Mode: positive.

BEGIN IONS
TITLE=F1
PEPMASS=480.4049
55.0545 157 C4H7+
57.0338 103 C3H5O+
57.0702 82 C4H9+
60.0810 27
67.0544 97 C5H7+
69.0700 232 C5H9+
71.0856 38
79.0543 40 C6H7+
81.0699 122 C6H9+
83.0855 139 C6H11+
85.0284 263 C4H5O2+
93.0700 66 C7H9+
95.0856 114 C7H11+
97.0647 21
97.1012 90 C7H13+
107.0855 40 C8H11+
109.1013 49 C8H13+
111.1169 24
121.1013 61 C9H13+
135.1169 47 C10H15+
308.2946 26
339.2892 999 C21H39O3+
480.4044 176 C29H54NO4+ precursor
END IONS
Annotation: Ion formula probably C29H54NO4+. The call may need more than this one scan. Elutes at 7.6 min.

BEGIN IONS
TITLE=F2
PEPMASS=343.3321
55.0545 74 C4H7+
57.0702 422 C4H9+
67.0543 91 C5H7+
69.0700 302 C5H9+
71.0857 54 C5H11+
81.0701 111 C6H9+
83.0857 112 C6H11+
86.0964 256 C5H12N+
95.0854 150 C7H11+
97.1011 101 C7H13+
105.0335 346
109.1012 97 C8H13+
111.1168 89 C8H15+
112.0759 123 C6H10NO+
121.1014 90 C9H13+
125.1332 68 C9H17+
127.1115 159 C8H15O+
135.0441 595
163.0752 295
211.1136 51
219.0936 48
222.1843 59
245.2264 73
263.2349 56
298.2742 999 C18H36NO2+ (loss of C2H7N)
299.2585 494
END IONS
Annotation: Ion formula probably C20H43N2O2+. Elutes at 7.6 min.

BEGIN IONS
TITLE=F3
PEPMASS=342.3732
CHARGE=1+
57.0702 61 C4H9+
58.0655 13 C3H8N+
70.0654 10 C4H8N+
71.0856 30 C5H11+
72.0809 210 C4H10N+
85.1013 17 C6H13+
88.0756 19 C4H10NO+
90.0914 148 C4H12NO+
105.0335 33
160.8636 8
163.0753 16
165.0176 8
199.0486 9
342.3729 999 C22H48NO+ precursor
END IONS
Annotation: [M]+ of C22H48NO; a weak lead is 2-hydroxyethyl-dimethyl-octadecylazanium, CCCCCCCCCCCCCCCCCC[N+](C)(C)CCO or something close to it. Elutes at 7.5 min.
Chance of each structure for C22H48NO [M]+: 2-hydroxyethyl-dimethyl-octadecylazanium, CCCCCCCCCCCCCCCCCC[N+](C)(C)CCO, p=0.67; something else, p=0.33

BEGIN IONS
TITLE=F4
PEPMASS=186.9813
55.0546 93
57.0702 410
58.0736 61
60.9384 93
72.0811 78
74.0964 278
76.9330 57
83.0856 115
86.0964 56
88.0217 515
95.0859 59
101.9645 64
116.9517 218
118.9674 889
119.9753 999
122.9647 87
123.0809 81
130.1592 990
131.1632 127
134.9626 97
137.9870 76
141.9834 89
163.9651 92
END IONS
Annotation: Likely inorganic or metal-containing ion. A better scan would help confirm this. Elutes at 7.3 min.

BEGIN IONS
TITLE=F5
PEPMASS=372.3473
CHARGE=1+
57.0702 91 C4H9+
70.0651 192 C4H8N+
71.0855 65 C5H11+
88.0757 999 C4H10NO+
106.0863 385 C4H12NO2+
138.9408 60
142.9894 67
156.1516 72
168.8281 60
250.2139 75
311.2948 215 C20H39O2+ (loss of C2H7NO)
319.0815 78
372.3460 551 C22H46NO3+ precursor
END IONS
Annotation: Likely formula C22H45NO3 ([M+H]+, ion C22H46NO3+). Class: Fatty Acyls. Elutes at 7.5 min.
Chance of each structure for C22H45NO3 [M+H]+: N,N-bis(2-hydroxyethyl)octadecanamide, CCCCCCCCCCCCCCCCCC(=O)N(CCO)CCO, p=0.30; 2-(2-hydroxyethylamino)ethyl octadecanoate, CCCCCCCCCCCCCCCCCC(=O)OCCNCCO, p=0.07; something else, p=0.63

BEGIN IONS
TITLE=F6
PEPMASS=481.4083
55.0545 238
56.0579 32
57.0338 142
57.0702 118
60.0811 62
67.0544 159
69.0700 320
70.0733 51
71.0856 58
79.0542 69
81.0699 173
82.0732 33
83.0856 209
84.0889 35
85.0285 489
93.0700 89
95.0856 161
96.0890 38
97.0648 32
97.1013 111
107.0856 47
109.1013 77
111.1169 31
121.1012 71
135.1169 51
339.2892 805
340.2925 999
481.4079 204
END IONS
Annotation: By mass alone: 135.1169 C10H15+, 121.1012 C9H13+, 109.1013 C8H13+, 97.1013 C7H13+, 95.0856 C7H11+, 93.0700 C7H9+, 85.0285 C4H5O2+, 83.0856 C6H11+, 81.0699 C6H9+, 79.0542 C6H7+, 71.0856 C5H11+, 69.0700 C5H9+, 67.0544 C5H7+, 60.0811 C3H10N+, 57.0702 C4H9+, 57.0338 C3H5O+, 55.0545 C4H7+. Elutes at 7.6 min.

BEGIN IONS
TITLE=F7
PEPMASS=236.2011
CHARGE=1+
51.0731 17
53.0389 51 C4H5+
56.0498 40 C3H6N+
67.0543 54 C5H7+
69.0699 179 C5H9+
79.0538 26 C6H7+
81.0335 190 C5H5O+
81.0700 70 C6H9+
83.0493 25 C5H7O+
84.0810 35 C5H10N+
86.0964 109 C5H12N+
95.0493 95 C6H7O+
104.0705 86
112.0759 75 C6H10NO+
151.1120 90 C10H15O+ (loss of C5H11N)
164.1083 21
193.9622 22
236.2009 999 C15H26NO+ precursor
END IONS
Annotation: Probably FA 10:2 amide of piperidine, C15H25NO, as [M+H]+. Elutes at 7.4 min.

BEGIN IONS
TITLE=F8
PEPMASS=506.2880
55.0545 48 C4H7+
57.0337 20
60.0810 134 C3H10N+
67.0543 112 C5H7+
69.0700 51 C5H9+
71.0730 40
79.0541 23
81.0699 109 C6H9+
86.0965 282 C5H12N+
93.0699 26
95.0856 74 C7H11+
98.9840 23
104.1070 999 C5H14NO+
109.1011 23
124.9999 161 C2H6O4P+
184.0734 176 C5H15NO4P+
365.2681 270 C22H37O4+
END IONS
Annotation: Ion formula probably C24H45NO8P+. Elutes at 7.5 min.

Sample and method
Species: Homo sapiens
Instrument: Q Exactive
Clinical group: cystic fibrosis
Treatment: before Trikafta
Project: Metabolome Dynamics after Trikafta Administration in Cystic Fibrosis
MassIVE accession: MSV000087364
